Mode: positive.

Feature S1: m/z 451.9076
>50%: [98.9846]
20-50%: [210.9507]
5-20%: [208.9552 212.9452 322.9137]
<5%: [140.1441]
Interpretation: Likely inorganic or metal-containing ion. (p = 0.80). Retention 14.7 min. CE 30.

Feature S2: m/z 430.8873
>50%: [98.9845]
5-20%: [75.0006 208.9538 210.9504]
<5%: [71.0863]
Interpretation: Likely inorganic or metal-containing ion. (p = 0.80) The spectrum may be mixed. Retention 14.7 min. CE 30.

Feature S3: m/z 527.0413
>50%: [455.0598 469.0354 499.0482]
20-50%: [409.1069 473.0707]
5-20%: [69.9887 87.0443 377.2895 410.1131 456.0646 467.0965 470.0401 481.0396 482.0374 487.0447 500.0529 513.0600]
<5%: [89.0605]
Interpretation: Mass differences fit CH2O2 to 481.0396. Small ions: 87.0443 C4H7O2+. Retention 15.2 min. CE 30.

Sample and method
Source: Homo sapiens
Acquired on: Agilent 6545 QTOF
This injection: strain: MDA-MB-231; genotype: control (empty vector); material: breast cancer cells; extract: 80% methanol; chromatography: Reversed phase; Agilent InfityLab Poroshell 120 SB-C18 (100 x 2.1mm, 2.7um)
Project: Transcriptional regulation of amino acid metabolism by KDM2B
